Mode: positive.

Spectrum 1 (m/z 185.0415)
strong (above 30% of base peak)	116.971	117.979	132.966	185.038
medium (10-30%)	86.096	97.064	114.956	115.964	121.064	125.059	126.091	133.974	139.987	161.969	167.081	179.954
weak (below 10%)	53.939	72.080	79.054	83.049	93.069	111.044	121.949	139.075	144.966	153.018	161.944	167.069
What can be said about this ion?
Small ions: 83.049 C5H7O+. Formula: undetermined. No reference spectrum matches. Eluted at 2.8 min.

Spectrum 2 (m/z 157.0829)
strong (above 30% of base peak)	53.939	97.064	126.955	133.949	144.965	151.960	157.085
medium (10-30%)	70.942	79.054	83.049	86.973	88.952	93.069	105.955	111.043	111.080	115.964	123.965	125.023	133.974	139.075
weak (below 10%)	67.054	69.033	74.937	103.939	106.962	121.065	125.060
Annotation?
Small ions: 111.043 C6H7O2+, 83.049 C5H7O+. Formula: undetermined. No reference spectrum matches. Eluted at 2.8 min.

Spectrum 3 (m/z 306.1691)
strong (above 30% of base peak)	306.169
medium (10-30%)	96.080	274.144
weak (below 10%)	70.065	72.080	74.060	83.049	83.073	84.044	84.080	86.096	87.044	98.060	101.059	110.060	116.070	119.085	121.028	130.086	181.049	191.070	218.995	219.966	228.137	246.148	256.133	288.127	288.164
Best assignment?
Ion C17H24NO4+, likely [M+H]+ of C17H23NO4; structure open. Confidence 0.75. Eluted at 2.9 min.
Possible structures for C17H23NO4 [M+H]+ (probability): COC1CC=C2CCN3CCCC4(O)COC(=O)C=C4C23C1: 18% | not listed: 82%
Peak formulas, by exact mass: 70.065: C4H8N+ | 72.080: C4H10N+ | 74.060: C3H8NO+ | 83.049: C5H7O+ | 84.044: C4H6NO+ | 84.080: C5H10N+ | 86.096: C5H12N+ | 87.044: C4H7O2+ | 96.080: C6H10N+ | 98.060: C5H8NO+ | 101.059: C5H9O2+ | 110.060: C6H8NO+ | 116.070: C5H10NO2+ | 119.085: C9H11+ | 121.028: C7H5O2+ | 130.086: C6H12NO2+ | 181.049: C9H9O4+ | 191.070: C11H11O3+ | 228.137: C15H18NO+ loss of C2H6O3 | 246.148: C15H20NO2+ loss of C2H4O2 | 256.133: C16H18NO2+ loss of CH6O2 | 306.169: C17H24NO4+ (precursor)

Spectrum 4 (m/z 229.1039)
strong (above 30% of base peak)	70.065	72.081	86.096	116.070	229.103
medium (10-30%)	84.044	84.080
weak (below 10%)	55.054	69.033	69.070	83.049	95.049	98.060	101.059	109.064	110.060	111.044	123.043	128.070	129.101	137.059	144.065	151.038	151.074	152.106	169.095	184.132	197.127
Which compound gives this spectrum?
Small ions: 152.106 C9H14NO+, 110.060 C6H8NO+, 101.059 C5H9O2+, 98.060 C5H8NO+, 86.096 C5H12N+, 84.080 C5H10N+, 84.044 C4H6NO+, 72.081 C4H10N+, 70.065 C4H8N+, 69.070 C5H9+, 55.054 C4H7+. Formula: undetermined. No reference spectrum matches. Eluted at 2.9 min.

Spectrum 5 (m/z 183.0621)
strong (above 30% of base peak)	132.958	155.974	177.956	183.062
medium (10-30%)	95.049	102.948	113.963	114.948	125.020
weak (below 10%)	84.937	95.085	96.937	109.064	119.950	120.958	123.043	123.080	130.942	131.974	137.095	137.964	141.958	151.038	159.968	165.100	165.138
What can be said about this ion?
Formula: undetermined. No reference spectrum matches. Eluted at 2.9 min.

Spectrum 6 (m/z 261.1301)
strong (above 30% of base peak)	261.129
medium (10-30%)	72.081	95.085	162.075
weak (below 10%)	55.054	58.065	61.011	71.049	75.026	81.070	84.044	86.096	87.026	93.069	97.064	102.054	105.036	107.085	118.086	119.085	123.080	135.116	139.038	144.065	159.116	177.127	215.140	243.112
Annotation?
Small ions: 159.116 C12H15+, 135.116 C10H15+, 119.085 C9H11+, 118.086 C5H12NO2+, 107.085 C8H11+, 102.054 C4H8NO2+, 97.064 C6H9O+, 95.085 C7H11+, 93.069 C7H9+, 86.096 C5H12N+, 84.044 C4H6NO+, 81.070 C6H9+, 72.081 C4H10N+, 71.049 C4H7O+, 58.065 C3H8N+, 55.054 C4H7+. Formula: undetermined. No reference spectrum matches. Eluted at 2.9 min.

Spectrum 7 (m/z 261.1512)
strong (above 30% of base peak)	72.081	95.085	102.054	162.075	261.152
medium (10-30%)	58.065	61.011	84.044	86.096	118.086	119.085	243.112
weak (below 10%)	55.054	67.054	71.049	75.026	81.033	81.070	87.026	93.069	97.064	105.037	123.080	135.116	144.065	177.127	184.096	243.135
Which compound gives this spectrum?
Small ions: 118.086 C5H12NO2+, 97.064 C6H9O+, 95.085 C7H11+, 81.070 C6H9+, 72.081 C4H10N+, 71.049 C4H7O+, 67.054 C5H7+, 58.065 C3H8N+, 55.054 C4H7+. Formula: undetermined. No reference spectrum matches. Eluted at 2.9 min.

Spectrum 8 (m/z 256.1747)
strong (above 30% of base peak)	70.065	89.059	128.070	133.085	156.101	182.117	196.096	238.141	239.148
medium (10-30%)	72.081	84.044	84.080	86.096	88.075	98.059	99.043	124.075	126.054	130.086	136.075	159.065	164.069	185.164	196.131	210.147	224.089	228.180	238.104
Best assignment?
Ion formula probably C10H26NO6+. Confidence 0.58. Eluted at 2.9 min.
Possible structures for C10H22O6 [M+NH4]+ (probability): pentaethylene glycol, OCCOCCOCCOCCOCCO: 30% | not listed: 70%
Peak formulas, by exact mass: 70.065: C4H8N+ | 72.081: C4H10N+ | 84.044: C4H6NO+ | 84.080: C5H10N+ | 86.096: C5H12N+ | 88.075: C4H10NO+ | 89.059: C4H9O2+ | 98.059: C5H8NO+ | 99.043: C5H7O2+ | 124.075: C7H10NO+ | 126.054: C6H8NO2+ | 128.070: C6H10NO2+ | 130.086: C6H12NO2+ | 133.085: C6H13O3+ | 136.075: C8H10NO+ | 156.101: C8H14NO2+ | 239.148: C10H23O6+ loss of NH3

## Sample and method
Source given for the study: environmental samples
Extract: PPL solid-phase extraction
Method: laboratory 16
Material: algae extract 45% in marine DOM
Title: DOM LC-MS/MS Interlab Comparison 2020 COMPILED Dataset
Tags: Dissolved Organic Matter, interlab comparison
